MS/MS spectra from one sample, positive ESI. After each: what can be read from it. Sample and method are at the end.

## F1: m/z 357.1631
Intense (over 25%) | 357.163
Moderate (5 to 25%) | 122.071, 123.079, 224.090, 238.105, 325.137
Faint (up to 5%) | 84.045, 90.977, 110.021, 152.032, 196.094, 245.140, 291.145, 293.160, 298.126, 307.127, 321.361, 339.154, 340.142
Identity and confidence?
Ranked ion formulas (unconfirmed): C14H26N2NaO7+, score 0.52. Top candidate: [M+Na]+ of C14H26N2O7. Assuming C14H26N2NaO7+: main product ions: 339.154 C14H24N2NaO6+, 325.137 C13H22N2NaO6+, 298.126 C12H21NNaO6+, 293.160 C13H25O7+, 291.145 C13H23O7+, 238.105 C10H17NNaO4+, 224.090 C9H15NNaO4+, 196.094 C8H15NNaO3+, 152.032 C5H7NNaO3+, 123.079 C6H12NaO+, 110.021 C3H5NNaO2+, 84.045 C4H6NO+. Precursor loses H2O to 339.154, CH4O to 325.137. Eluted at 1.7 min.

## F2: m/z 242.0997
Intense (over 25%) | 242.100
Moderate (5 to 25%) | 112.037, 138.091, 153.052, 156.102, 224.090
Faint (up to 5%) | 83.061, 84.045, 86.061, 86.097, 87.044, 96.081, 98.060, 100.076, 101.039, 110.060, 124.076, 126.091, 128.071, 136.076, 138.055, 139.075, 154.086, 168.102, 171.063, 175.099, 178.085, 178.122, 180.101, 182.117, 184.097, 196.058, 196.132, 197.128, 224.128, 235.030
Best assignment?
Likely pantothenic acid, CC(C)(CO)C(O)C(=O)NCCC(=O)O (C9H17NO5, [M+Na]+). Eluted at 1.8 min.
Candidates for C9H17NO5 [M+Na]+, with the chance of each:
pantothenic acid, CC(C)(CO)C(O)C(=O)NCCC(=O)O: 77%
something else: 23%
Annotated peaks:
84.045 C4H6NO+
86.061 C4H8NO+
86.097 C5H12N+
87.044 C4H7O2+
96.081 C6H10N+
98.060 C5H8NO+
100.076 C5H10NO+
101.039 C8H5+
110.060 C6H8NO+
112.037 C3H7NNaO2+
124.076 C7H10NO+
126.091 C7H12NO+
128.071 C6H10NO2+
136.076 C8H10NO+
138.055 C7H8NO2+
138.091 C8H12NO+
139.075 C8H11O2+
153.052 C6H10NaO3+
154.086 C8H12NO2+
156.102 C8H14NO2+
168.102 C9H14NO2+
171.063 C6H12NaO4+
178.085 C8H13NNaO2+
184.097 C9H14NO3+
196.058 C7H11NNaO4+
224.090 C9H15NNaO4+
242.100 C9H17NNaO5+ (precursor)

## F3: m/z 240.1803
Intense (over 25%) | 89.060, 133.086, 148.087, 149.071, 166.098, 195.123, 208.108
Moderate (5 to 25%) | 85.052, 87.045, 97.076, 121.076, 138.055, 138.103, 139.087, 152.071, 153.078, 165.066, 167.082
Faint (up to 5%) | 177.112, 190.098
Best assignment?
Best ion formula, uncertain: C10H26NO5+. Some main peaks are unassigned, so the spectrum may be mixed. Eluted at 1.8 min.

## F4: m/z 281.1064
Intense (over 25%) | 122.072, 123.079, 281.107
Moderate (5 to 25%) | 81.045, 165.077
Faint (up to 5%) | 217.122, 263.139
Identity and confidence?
[M+H]+ of C12H16N4O2S; best candidate, uncertain: Cc1ncc(Cn2c(C)c(CCO)sc2=O)c(N)n1. Eluted at 1.8 min.
Candidates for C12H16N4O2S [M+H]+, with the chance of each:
Cc1ncc(Cn2c(C)c(CCO)sc2=O)c(N)n1: 63%
something else: 37%
Annotated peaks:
81.045 C4H5N2+
122.072 C6H8N3+
123.079 C6H9N3+•
165.077 C7H9N4O+
281.107 C12H17N4O2S+ (precursor)

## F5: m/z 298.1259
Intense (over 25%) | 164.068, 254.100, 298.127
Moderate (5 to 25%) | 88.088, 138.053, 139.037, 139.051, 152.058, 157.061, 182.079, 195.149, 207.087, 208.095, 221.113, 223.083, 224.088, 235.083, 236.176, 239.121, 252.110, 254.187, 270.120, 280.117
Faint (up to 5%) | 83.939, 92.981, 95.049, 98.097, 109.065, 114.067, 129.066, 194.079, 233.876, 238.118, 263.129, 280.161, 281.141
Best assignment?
Best ion formula, uncertain: C12H21NNaO6+. This ion alone may not settle the call. Eluted at 1.8 min.
Annotated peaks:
92.981 CHO5+
95.049 C6H7O+
98.097 C6H12N+
109.065 C7H9O+
138.053 C5H9NNaO2+
139.037 C5H8NaO3+
164.068 C7H11NNaO2+
182.079 C7H13NNaO3+
194.079 C8H13NNaO3+
207.087 C8H15O6+
208.095 C9H15NNaO3+
254.100 C10H17NNaO5+
280.117 C12H19NNaO5+
298.127 C12H21NNaO6+ (precursor)

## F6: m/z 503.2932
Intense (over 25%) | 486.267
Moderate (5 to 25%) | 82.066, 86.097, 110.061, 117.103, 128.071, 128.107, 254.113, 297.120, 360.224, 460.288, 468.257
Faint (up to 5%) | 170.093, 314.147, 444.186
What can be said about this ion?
Ranked ion formulas (unconfirmed): C28H43N2O4S+, score 0.73; C20H39N8O7+, score 0.27. Assuming C28H43N2O4S+: main product ions: 486.267 C28H40NO4S+, 468.257 C28H38NO3S+, 460.288 C27H42NO3S+, 128.107 C7H14NO+, 128.071 C6H10NO2+, 117.103 C5H13N2O+, 110.061 C6H8NO+, 86.097 C5H12N+, 82.066 C5H8N+. Precursor loses NH3 to 486.267, HNCO to 460.288. Eluted at 1.8 min.

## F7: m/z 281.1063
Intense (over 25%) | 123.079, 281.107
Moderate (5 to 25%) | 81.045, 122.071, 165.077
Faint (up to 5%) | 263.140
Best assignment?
[M+H]+ of C12H16N4O2S; best candidate, uncertain: Cc1ncc(Cn2c(C)c(CCO)sc2=O)c(N)n1. Eluted at 1.9 min.
Candidates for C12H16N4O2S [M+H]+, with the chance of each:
Cc1ncc(Cn2c(C)c(CCO)sc2=O)c(N)n1: 65%
something else: 35%
Annotated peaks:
81.045 C4H5N2+
122.071 C6H8N3+
123.079 C6H9N3+•
165.077 C7H9N4O+
281.107 C12H17N4O2S+ (precursor)

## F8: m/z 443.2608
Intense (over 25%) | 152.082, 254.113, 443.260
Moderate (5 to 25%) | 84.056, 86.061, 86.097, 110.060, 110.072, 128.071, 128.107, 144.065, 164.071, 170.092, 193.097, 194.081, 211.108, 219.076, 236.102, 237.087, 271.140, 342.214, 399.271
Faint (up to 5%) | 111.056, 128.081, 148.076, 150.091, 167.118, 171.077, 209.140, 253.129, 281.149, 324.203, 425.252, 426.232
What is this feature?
Precursor loses CO2 to 399.271. Small ions: 170.092 C7H12N3O2+, 152.082 C7H10N3O+, 144.065 C6H10NO3+, 128.107 C7H14NO+, 128.071 C6H10NO2+, 110.072 C5H8N3+, 110.060 C6H8NO+, 86.097 C5H12N+, 86.061 C4H8NO+, 84.056 C3H6N3+. Eluted at 2.0 min.

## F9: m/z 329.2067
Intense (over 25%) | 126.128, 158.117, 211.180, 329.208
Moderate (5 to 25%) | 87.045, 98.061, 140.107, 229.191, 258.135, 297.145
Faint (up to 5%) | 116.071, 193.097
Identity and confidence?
Best ion formula, uncertain: C16H29N2O5+. Eluted at 2.0 min.
Annotated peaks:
87.045 C4H7O2+
98.061 C5H8NO+
116.071 C5H10NO2+
126.128 C8H16N+
140.107 C8H14NO+
158.117 C8H16NO2+
211.180 C12H23N2O+
229.191 C12H25N2O2+
258.135 C12H20NO5+
329.208 C16H29N2O5+ (precursor)

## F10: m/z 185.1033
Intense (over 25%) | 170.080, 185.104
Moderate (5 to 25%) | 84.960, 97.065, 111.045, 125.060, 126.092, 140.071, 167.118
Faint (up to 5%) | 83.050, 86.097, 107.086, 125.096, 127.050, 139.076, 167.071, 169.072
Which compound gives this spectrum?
Ion C7H13N4O2+, likely [M+H]+ of C7H12N4O2; structure open. Eluted at 2.0 min.
Annotated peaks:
83.050 C5H7O+
86.097 C5H12N+
127.050 C5H7N2O2+
169.072 C6H9N4O2+
170.080 C6H10N4O2+•
185.104 C7H13N4O2+ (precursor)

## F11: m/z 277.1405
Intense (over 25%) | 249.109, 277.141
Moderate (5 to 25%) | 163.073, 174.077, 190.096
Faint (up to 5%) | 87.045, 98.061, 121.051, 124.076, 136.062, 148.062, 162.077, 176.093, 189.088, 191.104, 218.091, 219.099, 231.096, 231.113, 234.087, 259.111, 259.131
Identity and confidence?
Ranked ion formulas (unconfirmed): C12H17N6O2+, score 0.90. Assuming C12H17N6O2+: fragments: 259.131 C12H15N6O+, 249.109 C10H13N6O2+, 219.099 C9H11N6O+, 191.104 C8H11N6+, 189.088 C8H9N6+, 176.093 C8H10N5+, 174.077 C8H8N5+, 163.073 C6H7N6+, 162.077 C7H8N5+, 148.062 C6H6N5+, 136.062 C5H6N5+, 124.076 C7H10NO+, 121.051 C5H5N4+, 98.061 C5H8NO+, 87.045 C4H7O2+. Precursor loses C2H4 to 249.109. Eluted at 2.3 min.

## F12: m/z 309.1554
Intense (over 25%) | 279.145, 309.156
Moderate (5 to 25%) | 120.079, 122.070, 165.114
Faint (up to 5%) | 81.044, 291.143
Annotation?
Best ion formula, uncertain: C14H21N4O4+. Eluted at 2.3 min.
Annotated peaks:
81.044 C4H5N2+
165.114 C8H13N4+
279.145 C13H19N4O3+
309.156 C14H21N4O4+ (precursor)

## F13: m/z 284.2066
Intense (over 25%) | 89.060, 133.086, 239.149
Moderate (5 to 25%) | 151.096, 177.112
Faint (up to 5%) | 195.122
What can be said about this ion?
[M+NH4]+ of C12H26O6; best candidate, uncertain: 3,6,9,12,15-Pentaoxaheptadecan-1-ol, CCOCCOCCOCCOCCOCCO. Class: Organooxygen compounds. Eluted at 2.4 min.
Candidates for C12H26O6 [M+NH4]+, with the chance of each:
3,6,9,12,15-Pentaoxaheptadecan-1-ol, CCOCCOCCOCCOCCOCCO: 55%
something else: 45%
Annotated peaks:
89.060 C4H9O2+
133.086 C6H13O3+
151.096 C6H15O4+
195.122 C8H19O5+
239.149 C10H23O6+

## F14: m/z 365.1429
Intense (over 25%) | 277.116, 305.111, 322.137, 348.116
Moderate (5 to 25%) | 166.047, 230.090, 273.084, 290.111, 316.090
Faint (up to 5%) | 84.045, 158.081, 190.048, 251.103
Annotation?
Ranked ion formulas (unconfirmed): C14H22N4NaO6+, score 0.29. Precursor loses NH3 to 348.116, HNCO to 322.137. Eluted at 2.4 min.

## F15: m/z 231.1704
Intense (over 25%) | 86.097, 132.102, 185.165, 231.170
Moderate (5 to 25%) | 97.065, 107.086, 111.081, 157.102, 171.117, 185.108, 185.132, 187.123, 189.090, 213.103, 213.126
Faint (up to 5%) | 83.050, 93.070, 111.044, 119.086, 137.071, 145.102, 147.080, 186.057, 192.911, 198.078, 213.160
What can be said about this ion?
Tentatively H-Ile-Val-OH, CCC(C)C(N)C(=O)NC(C(=O)O)C(C)C or a related isomer (C11H22N2O3, [M+H]+). Class: Carboxylic acids and derivatives. Eluted at 2.7 min.
Annotated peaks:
83.050 C5H7O+
86.097 C5H12N+
93.070 C7H9+
97.065 C6H9O+
107.086 C8H11+
111.044 C6H7O2+
111.081 C7H11O+
119.086 C9H11+
132.102 C6H14NO2+
185.165 C10H21N2O+
213.160 C11H21N2O2+
231.170 C11H23N2O3+ (precursor)

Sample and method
Source given for the study: environmental samples
Instrument: Q Exactive
Preparation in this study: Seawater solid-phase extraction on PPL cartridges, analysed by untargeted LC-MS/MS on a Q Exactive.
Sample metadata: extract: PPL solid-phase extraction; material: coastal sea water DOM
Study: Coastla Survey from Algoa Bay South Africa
